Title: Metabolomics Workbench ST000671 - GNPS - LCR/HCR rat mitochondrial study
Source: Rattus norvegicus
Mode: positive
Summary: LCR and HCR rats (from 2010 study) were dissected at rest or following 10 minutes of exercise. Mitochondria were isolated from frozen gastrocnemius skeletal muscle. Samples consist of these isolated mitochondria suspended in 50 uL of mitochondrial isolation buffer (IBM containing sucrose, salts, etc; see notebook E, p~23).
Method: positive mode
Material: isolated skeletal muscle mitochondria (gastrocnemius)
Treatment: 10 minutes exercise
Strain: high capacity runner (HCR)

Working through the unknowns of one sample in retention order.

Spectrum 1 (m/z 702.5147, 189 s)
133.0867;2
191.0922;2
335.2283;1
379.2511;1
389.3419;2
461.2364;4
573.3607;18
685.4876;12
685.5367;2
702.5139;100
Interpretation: Losses from the precursor: NH3 to 685.4876. Candidate ion formulas, none certain: C38H72NO10+ (79% of fragment height). Top candidate: [M+NH4]+ of C38H68O10. If C38H72NO10+: assigned ions: 685.4876 C38H69O10+, 573.3607 C30H53O10+, 461.2364 C22H37O10+, 389.3419 C26H45O2+, 191.0922 C8H15O5+. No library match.

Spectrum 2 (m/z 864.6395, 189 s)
133.0861;3
177.1125;2
259.2061;1 [C18H27O+]
277.2168;2 [C18H29O2+]
389.3418;4 [C26H45O2+]
623.3640;1 [C30H55O13+]
735.4886;14 [C38H71O13+ (C8H19N lost)]
847.6136;19 [C46H87O13+ (NH3 lost)]
861.8776;1
864.6381;100 [precursor]
Interpretation: C46H90NO13+; most likely C46H86O13 as [M+NH4]+. No structure assigned.
Chance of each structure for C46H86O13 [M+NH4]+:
  CC(C)(C)CC(C)(C)c1ccc(OCCOCCOCCOCCOCCOCCOCCOCCOCCOCCOCCOCCO)c(C(C)(C)CC(C)(C)C)c1 (in silico), p=19%
  something else, p=81%

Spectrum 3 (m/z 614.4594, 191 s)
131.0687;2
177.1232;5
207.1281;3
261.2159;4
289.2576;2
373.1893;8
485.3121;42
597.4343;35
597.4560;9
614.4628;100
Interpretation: Losses from the precursor: NH3 to 597.4343. No confident formula. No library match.

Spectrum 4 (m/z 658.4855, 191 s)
133.0847;2
177.1131;2
223.0971;3 [C12H15O4+]
335.2251;4 [C23H29NO+•]
389.3343;2
417.2101;13 [C20H33O9+]
529.3396;31 [C28H49O9+ (C8H19N lost)]
623.4643;4
641.4629;14 [C36H65O9+ (NH3 lost)]
658.4880;100 [precursor]
Interpretation: C36H68NO9+; most likely C36H64O9 as [M+NH4]+. No structure assigned.

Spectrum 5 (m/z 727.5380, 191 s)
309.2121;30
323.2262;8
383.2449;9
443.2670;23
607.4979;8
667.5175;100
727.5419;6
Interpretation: Losses from the precursor: C2H4O2 to 667.5175. Candidate ion formulas, none certain: C40H76N2O7P+ (100% of fragment height). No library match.

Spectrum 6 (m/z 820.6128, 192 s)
133.0868;5
177.1127;4
259.2061;2 [C18H27O+]
277.2168;4 [C18H29O2+]
389.3423;7 [C26H45O2+]
579.3372;3 [C28H51O12+]
691.4619;26 [C36H67O12+ (C8H19N lost)]
803.5867;30 [C44H83O12+ (NH3 lost)]
817.9930;2
820.6118;100 [precursor]
Interpretation: C44H86NO12+; most likely C44H82O12 as [M+NH4]+. No structure assigned.
Chance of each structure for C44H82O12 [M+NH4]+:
  CC(C)(C)CC(C)(C)c1ccc(OCCOCCOCCOCCOCCOCCOCCOCCOCCOCCOCCO)c(C(C)(C)CC(C)(C)C)c1 (in silico), p=15%
  something else, p=85%

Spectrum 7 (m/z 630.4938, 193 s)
133.0884;3
177.1161;2
263.1997;2 [C17H27O2+]
375.3286;2
403.2340;7 [C20H35O8+]
501.3425;18 [C27H49O8+ (C8H19N lost)]
515.3577;10 [C28H51O8+ (C7H17N lost)]
531.2760;2
613.4672;18 [C35H65O8+ (NH3 lost)]
630.4912;100 [precursor]
Interpretation: C35H68NO8+; most likely C35H64O8 as [M+NH4]+. No structure assigned.

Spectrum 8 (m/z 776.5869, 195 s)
133.0859;6
177.1123;5
259.2055;3 [C18H27O+]
277.2159;6 [C18H29O2+]
321.2423;3 [C20H33O3+]
389.3408;8 [C26H45O2+]
535.3093;7 [C26H47O11+]
647.4338;40 [C34H63O11+ (C8H19N lost)]
759.5589;39 [C42H79O11+ (NH3 lost)]
776.5842;100 [precursor]
Interpretation: Best ion formula, uncertain: C42H82NO11+.
Chance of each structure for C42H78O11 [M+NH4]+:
  CC(C)(C)CC(C)(C)c1ccc(OCCOCCOCCOCCOCCOCCOCCOCCOCCOCCO)c(C(C)(C)CC(C)(C)C)c1 (in silico), p=17%
  something else, p=83%

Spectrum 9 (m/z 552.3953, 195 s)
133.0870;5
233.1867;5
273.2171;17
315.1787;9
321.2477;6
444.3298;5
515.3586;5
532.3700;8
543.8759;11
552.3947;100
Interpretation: No confident formula. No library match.

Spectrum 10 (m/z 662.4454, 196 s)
57.0732;2
121.0652;3 [C8H9O+]
133.0869;2 [C6H13O3+]
147.0800;3 [C10H11O+]
165.0916;4 [C10H13O2+]
233.1905;8 [C16H25O+]
277.2170;11 [C18H29O2+]
321.2419;2 [C20H33O3+]
597.8691;2
662.4457;100 [precursor]
Interpretation: C34H64NO11+; most likely C34H60O11 as [M+NH4]+. No structure assigned.
Chance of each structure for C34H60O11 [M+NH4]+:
  CCCCCCCCc1ccc(OCCOCCOCCOCCOCCOCCOCCOCCOCCC(=O)OC)cc1, p=41%
  CCCCCCCCc1ccc(OCCOCCOCCOCCOCCOCCOCCOCCOCCOC(C)=O)cc1, p=8%
  CCCCCCCCc1ccc(OCCOCCOCCOCCOCCOCCOCCOCCOCCOCC=O)cc1, p=4%
  COC(=O)CCOCCOCCOCCOCCOCCOCCOCCOCCOc1ccc(C(C)(C)CC(C)(C)C)cc1 (in silico), p=3%
  something else, p=44%

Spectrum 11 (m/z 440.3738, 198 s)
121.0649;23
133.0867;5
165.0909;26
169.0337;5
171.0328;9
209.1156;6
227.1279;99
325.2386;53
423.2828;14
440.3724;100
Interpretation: Candidate ion formulas, none certain: C26H50NO4+ (69% of fragment height). Top candidate: [M+H]+ of C26H49NO4. If C26H50NO4+: main product ions: 325.2386 C19H33O4+, 227.1279 C12H19O4+, 209.1156 C12H17O3+, 165.0909 C10H13O2+, 121.0649 C8H9O+. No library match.

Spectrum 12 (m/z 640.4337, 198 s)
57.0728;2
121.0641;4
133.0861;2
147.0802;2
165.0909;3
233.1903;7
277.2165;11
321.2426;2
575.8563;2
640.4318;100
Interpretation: Candidate ion formulas, none certain: C42H58NO4+ (70% of fragment height). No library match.

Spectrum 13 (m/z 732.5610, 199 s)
133.0863;7
177.1127;6
277.2164;8 [C18H29O2+]
321.2423;3 [C20H33O3+]
389.3416;8 [C26H45O2+]
491.2846;12 [C24H43O10+]
559.3824;3 [C30H55O9+ (C10H23NO lost)]
603.4088;54 [C32H59O10+ (C8H19N lost)]
715.5338;40 [C40H75O10+ (NH3 lost)]
732.5589;100 [precursor]
Interpretation: [M+NH4]+ of C40H74O10; best candidate, uncertain: CC(C)(C)CC(C)(C)c1ccc(OCCOCCOCCOCCOCCOCCOCCOCCOCCO)c(C(C)(C)CC(C)(C)C)c1.
Chance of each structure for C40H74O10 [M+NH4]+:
  CC(C)(C)CC(C)(C)c1ccc(OCCOCCOCCOCCOCCOCCOCCOCCOCCO)c(C(C)(C)CC(C)(C)C)c1, p=68%
  something else, p=32%

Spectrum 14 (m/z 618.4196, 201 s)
57.0730;3
121.0655;5 [C8H9O+]
133.0858;2 [C6H13O3+]
147.0806;3 [C10H11O+]
165.0910;4 [C10H13O2+]
233.1905;9 [C16H25O+]
277.2169;12 [C18H29O2+]
497.7814;3
553.8462;3
618.4205;100 [precursor]
Interpretation: C32H60NO10+; most likely C32H56O10 as [M+NH4]+. No structure assigned.
Chance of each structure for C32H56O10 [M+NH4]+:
  CCCCCCCCc1ccc(OCCOCCOCCOCCOCCOCCOCCOCCC(=O)OC)cc1, p=30%
  COC(=O)CCOCCOCCOCCOCCOCCOCCOCCOc1ccc(C(C)(C)CC(C)(C)C)cc1 (in silico), p=6%
  CCCCCCCCc1ccc(OCCOCCOCCOCCOCCOCCOCCOCCOC(C)=O)cc1, p=6%
  something else, p=58%

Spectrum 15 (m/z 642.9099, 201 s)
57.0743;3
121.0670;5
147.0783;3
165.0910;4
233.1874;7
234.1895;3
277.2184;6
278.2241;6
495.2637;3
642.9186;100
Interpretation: No confident formula. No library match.

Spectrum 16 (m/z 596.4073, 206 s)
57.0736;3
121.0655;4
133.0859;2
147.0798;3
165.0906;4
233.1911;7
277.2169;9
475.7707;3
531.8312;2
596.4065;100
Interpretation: Small ions: 121.0655 C8H9O+. No confident formula. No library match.

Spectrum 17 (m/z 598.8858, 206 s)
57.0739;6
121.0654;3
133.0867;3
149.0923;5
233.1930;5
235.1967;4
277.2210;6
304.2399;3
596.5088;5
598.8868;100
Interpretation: Small ions: 121.0654 C8H9O+. No confident formula. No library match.

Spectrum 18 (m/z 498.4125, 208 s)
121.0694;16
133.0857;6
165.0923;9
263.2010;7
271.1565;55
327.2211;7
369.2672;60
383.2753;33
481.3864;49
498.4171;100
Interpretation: Losses from the precursor: NH3 to 481.3864. No confident formula. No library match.

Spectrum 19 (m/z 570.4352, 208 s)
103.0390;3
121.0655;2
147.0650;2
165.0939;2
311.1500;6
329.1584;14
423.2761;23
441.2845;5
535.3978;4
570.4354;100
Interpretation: Losses from the precursor: H2O + NH3 to 535.3978. Small ions: 121.0655 C8H9O+, 103.0390 C4H7O3+. No confident formula. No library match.

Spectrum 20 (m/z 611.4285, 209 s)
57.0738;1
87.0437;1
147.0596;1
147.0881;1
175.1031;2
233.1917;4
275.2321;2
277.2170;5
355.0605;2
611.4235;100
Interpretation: Small ions: 87.0437 C4H7O2+. No confident formula. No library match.

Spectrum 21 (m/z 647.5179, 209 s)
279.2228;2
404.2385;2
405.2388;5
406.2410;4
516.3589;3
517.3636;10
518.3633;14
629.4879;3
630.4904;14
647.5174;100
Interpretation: Losses from the precursor: NH3 to 630.4904. No confident formula. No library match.

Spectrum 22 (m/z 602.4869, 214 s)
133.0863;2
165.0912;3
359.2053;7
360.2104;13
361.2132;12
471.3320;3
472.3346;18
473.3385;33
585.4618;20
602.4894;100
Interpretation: Best ion formula, uncertain: C34H66NO7+. What was isolated is the M+2 isotope of that ion.

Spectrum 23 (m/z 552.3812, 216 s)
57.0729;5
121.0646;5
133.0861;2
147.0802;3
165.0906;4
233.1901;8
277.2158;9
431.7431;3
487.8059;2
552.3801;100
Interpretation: No confident formula. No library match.

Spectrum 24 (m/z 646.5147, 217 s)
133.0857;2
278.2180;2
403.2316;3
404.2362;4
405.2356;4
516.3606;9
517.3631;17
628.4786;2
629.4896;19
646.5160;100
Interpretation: Best ion formula, uncertain: C36H70NO8+. What was isolated is the M+2 isotope of that ion.

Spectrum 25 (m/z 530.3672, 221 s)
57.0729;5
121.0648;5 [C8H9O+]
133.0858;1
147.0807;3 [C10H11O+]
165.0915;3 [C10H13O2+]
233.1891;7 [C16H25O+]
277.2165;7 [C18H29O2+]
409.7265;2
465.7917;2
530.3680;100 [precursor]
Interpretation: C28H52NO8+; most likely C28H48O8 as [M+NH4]+. No structure assigned.

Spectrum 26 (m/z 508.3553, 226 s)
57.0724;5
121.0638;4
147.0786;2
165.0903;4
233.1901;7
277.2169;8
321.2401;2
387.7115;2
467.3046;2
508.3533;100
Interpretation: No confident formula. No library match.

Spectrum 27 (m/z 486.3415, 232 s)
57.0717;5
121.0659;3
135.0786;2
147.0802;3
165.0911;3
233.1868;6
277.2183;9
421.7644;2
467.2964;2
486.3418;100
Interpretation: Best ion formula, uncertain: C26H48NO7+. This scan alone may not settle the call.

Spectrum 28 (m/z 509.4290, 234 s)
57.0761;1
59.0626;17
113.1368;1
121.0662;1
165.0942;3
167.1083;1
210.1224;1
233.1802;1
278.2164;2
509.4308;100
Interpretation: Best ion formula, uncertain: C30H57N2O4+. Another ion of the same compound would help confirm this.

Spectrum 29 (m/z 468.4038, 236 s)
121.0649;15 [C8H9O+]
133.0865;5
165.0910;21 [C10H13O2+]
227.1279;100 [C12H19O4+]
339.2541;26 [C20H35O4+ (C8H19N lost)]
468.4049;85 [precursor]
Interpretation: Best ion formula, uncertain: C28H54NO4+.

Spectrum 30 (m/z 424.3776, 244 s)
57.0723;4
89.0609;4
121.0646;10 [C8H9O+]
165.0915;9 [C10H13O2+]
183.1014;88 [C10H15O3+]
295.2241;15
424.3766;100 [precursor]
Interpretation: Best ion formula, uncertain: C26H50NO3+.

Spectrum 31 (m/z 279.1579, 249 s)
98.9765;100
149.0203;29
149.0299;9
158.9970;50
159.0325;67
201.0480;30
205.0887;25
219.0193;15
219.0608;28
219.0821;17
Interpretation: Probably not a sample metabolite as such: calcium adduct ion, CaC10H27N2O4+.

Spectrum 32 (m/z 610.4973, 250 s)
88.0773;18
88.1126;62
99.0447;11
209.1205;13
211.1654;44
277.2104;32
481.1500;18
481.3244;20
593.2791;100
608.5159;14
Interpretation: Small ions: 99.0447 C5H7O2+, 88.1126 C5H14N+. No confident formula. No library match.

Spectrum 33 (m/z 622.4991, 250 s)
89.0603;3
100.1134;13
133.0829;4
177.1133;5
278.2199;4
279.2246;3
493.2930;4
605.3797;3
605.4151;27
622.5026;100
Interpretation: Small ions: 89.0603 C4H9O2+. No confident formula. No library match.

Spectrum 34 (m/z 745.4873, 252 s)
163.1118;5 [C11H15O+]
219.1741;100 [C15H23O+]
728.4589;11 [C44H62N3O6+ (NH3 lost)]
745.4875;80 [precursor]
Interpretation: [M+NH4]+ of C44H61N3O6; best candidate, uncertain: CC(C)(C)c1cc(Cn2c(=O)n(Cc3cc(C(C)(C)C)c(O)c(C(C)(C)C)c3)c(=O)n(Cc3cc(C(C)(C)C)c(O)c(C(C)(C)C)c3)c2=O)ccc1O. Likely class: Benzene and substituted derivatives.
Chance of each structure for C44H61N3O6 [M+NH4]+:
  CC(C)(C)c1cc(Cn2c(=O)n(Cc3cc(C(C)(C)C)c(O)c(C(C)(C)C)c3)c(=O)n(Cc3cc(C(C)(C)C)c(O)c(C(C)(C)C)c3)c2=O)ccc1O, p=67%
  something else, p=33%
